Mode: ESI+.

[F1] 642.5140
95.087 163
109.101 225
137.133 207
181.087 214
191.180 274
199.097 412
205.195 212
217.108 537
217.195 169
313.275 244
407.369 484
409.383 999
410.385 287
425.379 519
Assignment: Low-mass fragments fit 137.133 C10H17+, 109.101 C8H13+. No formula scored well. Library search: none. tR 1029 s.

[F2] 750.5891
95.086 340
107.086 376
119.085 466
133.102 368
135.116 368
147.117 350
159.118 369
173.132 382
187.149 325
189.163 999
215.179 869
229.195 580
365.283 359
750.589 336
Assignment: Low-mass fragments fit 173.132 C13H17+, 147.117 C11H15+, 119.085 C9H11+, 107.086 C8H11+, 95.086 C7H11+. No formula scored well. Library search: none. tR 1030 s.

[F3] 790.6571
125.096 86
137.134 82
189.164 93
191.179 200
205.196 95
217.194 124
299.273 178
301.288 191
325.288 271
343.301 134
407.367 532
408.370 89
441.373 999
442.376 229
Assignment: No formula scored well. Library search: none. tR 1031 s.

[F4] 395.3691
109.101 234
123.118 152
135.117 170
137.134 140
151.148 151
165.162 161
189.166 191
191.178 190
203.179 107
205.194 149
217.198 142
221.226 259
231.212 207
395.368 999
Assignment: Ion formula C29H47+; adduct and structure open. tR 1036 s.

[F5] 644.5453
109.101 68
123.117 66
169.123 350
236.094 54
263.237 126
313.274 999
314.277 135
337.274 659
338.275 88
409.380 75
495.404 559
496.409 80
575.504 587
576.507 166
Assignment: Ion formula probably C37H74NO7+. tR 1038 s.

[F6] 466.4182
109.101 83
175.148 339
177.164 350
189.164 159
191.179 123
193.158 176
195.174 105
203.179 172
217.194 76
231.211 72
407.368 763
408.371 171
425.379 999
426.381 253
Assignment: Low-mass fragments fit 109.101 C8H13+. Tentative formulas, best first: C31H52N3+ (73% of fragment height). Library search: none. tR 1038 s.

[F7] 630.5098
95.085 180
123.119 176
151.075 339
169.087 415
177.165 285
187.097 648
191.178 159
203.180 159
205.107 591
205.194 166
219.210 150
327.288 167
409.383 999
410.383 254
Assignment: C39H68NO5+; most likely C39H64O5 as [M+NH4]+. No structure assigned. tR 1038 s.

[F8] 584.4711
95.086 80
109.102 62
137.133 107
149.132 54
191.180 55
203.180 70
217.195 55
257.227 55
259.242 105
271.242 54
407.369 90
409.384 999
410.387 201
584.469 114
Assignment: C37H62NO4+; most likely C37H58O4 as [M+NH4]+. No structure assigned. Likely class: Prenol lipids. tR 1040 s.

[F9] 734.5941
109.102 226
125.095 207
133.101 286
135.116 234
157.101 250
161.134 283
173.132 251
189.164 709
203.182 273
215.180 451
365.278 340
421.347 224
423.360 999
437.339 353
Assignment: Low-mass fragments fit 173.132 C13H17+, 157.101 C12H13+, 109.102 C8H13+. No formula scored well. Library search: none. tR 1041 s.

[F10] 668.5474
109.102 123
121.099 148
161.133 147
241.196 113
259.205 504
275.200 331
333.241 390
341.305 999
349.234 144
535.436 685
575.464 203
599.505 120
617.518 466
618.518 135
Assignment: Ion formula probably C39H74NO7+. tR 1041 s.

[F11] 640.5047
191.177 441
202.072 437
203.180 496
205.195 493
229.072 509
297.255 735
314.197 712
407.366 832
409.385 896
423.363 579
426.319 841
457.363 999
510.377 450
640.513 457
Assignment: No formula scored well. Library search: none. tR 1041 s.

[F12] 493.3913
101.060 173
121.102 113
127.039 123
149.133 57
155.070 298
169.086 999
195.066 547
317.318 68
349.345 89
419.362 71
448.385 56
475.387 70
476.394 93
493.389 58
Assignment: Ion formula probably C30H53O5+. tR 1043 s.

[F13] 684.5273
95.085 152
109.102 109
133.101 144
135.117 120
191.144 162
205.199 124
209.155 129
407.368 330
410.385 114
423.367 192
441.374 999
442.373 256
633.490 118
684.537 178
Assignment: Ion formula probably C42H70NO6+. A better scan would help confirm this. tR 1043 s.

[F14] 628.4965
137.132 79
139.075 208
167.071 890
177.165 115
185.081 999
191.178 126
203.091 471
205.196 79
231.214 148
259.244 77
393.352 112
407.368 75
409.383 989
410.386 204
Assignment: C39H66NO5+; most likely C39H62O5 as [M+NH4]+. No structure assigned. Likely class: Prenol lipids. tR 1045 s.

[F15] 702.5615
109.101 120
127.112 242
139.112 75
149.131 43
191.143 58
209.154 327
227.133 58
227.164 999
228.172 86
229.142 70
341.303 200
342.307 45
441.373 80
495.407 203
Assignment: Low-mass fragments fit 139.112 C9H15O+, 127.112 C8H15O+, 109.101 C8H13+. No formula scored well. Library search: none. tR 1046 s.

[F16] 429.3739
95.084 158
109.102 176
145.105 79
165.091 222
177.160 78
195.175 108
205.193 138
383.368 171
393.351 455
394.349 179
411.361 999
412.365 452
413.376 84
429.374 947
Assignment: Losses from the precursor: H2O to 411.361, 2 H2O to 393.351, CH2O2 to 383.368. C29H49O2+; most likely C29H48O2 as [M+H]+. No structure assigned. tR 1046 s.
Candidates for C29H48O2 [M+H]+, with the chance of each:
CCC(CCC(C)C1CCC2C3C(=O)C=C4CC(O)CCC4(C)C3CCC12C)C(C)C, p=0.06
CCC(CCC(C)C1CCC2C3C(C=O)=C4CC(O)CCC4(C)C3CCC12C)C(C)C, p=0.06
Stigmastane-3,6-dione, CCC(CCC(C)C1CCC2C3CC(=O)C4CC(=O)CCC4(C)C3CCC12C)C(C)C, p=0.04
not listed, p=0.84

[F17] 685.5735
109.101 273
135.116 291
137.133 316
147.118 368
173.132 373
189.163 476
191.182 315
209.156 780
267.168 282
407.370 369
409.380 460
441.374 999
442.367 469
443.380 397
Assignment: Low-mass fragments fit 173.132 C13H17+, 137.133 C10H17+, 109.101 C8H13+. No formula scored well. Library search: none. tR 1046 s.

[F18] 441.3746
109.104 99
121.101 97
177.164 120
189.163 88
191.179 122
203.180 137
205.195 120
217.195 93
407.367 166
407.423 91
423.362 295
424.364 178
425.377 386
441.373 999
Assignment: Losses from the precursor: H2O to 423.362. Ion formula C30H49O2+; adduct and structure open. tR 1047 s.

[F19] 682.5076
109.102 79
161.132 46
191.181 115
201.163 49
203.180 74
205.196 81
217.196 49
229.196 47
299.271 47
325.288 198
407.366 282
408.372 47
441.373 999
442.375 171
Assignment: C42H68NO6+; most likely C42H64O6 as [M+NH4]+. No structure assigned. tR 1047 s.

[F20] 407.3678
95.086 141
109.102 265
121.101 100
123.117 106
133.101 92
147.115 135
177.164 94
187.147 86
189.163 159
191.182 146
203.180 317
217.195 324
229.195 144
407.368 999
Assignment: Ion formula C30H47+; adduct and structure open. A better scan would help confirm this. tR 1050 s.

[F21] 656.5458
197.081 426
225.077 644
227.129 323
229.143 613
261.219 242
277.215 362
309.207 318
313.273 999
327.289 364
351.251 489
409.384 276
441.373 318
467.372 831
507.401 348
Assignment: Ion formula probably C38H74NO7+. tR 1050 s.

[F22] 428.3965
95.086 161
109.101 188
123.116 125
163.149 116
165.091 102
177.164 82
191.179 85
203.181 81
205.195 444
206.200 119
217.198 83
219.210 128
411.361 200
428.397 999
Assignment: Ion formula probably C30H51O+. What was isolated is the M+1 isotope of that ion. tR 1051 s.

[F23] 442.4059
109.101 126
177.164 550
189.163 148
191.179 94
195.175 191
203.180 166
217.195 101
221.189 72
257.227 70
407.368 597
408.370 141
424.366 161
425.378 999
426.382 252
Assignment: Losses from the precursor: NH3 to 425.378, H2O + NH3 to 407.368. C30H52NO+; most likely C30H48O as [M+NH4]+. No structure assigned. A better scan would help confirm this. tR 1052 s.

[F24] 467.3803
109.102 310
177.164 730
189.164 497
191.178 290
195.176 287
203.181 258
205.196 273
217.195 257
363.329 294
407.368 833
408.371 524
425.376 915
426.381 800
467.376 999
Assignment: Low-mass fragments fit 109.102 C8H13+. No formula scored well. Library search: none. tR 1053 s.

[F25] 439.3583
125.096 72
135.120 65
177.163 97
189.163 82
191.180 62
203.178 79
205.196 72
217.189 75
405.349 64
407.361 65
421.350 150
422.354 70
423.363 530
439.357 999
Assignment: Ion formula C30H47O2+; adduct and structure open. tR 1054 s.

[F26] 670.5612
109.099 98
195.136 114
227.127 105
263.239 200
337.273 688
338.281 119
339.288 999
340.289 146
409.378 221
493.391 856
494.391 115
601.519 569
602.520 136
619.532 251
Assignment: C39H76NO7+; most likely C39H72O7 as [M+NH4]+. No structure assigned. tR 1055 s.

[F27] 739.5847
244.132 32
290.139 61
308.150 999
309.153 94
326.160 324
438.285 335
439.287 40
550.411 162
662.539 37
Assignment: Tentative formulas, best first: C42H79N2O8+ (91% of fragment height). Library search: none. tR 1056 s.

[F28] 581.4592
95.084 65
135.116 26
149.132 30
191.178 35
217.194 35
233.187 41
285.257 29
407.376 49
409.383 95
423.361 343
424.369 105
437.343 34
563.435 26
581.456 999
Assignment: Ion formula probably C38H61O4+. Likely class: Prenol lipids. tR 1058 s.

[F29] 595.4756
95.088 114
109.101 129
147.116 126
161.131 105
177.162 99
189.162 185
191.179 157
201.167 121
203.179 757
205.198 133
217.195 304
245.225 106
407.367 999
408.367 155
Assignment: Ion formula probably C39H63O4+. tR 1058 s.

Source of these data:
Source given for the study: eudicotyledons
Mass spectrometer: Maxis II q-TOF
Study design: Untargeted LC-MS/MS profiling of various Euphorbia species and plant parts (stems, trunks, pools) with QC and solvent blank runs. The design compares species, with no intervention.
Preparation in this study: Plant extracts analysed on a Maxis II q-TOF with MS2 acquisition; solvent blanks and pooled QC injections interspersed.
Project: Various plant parts
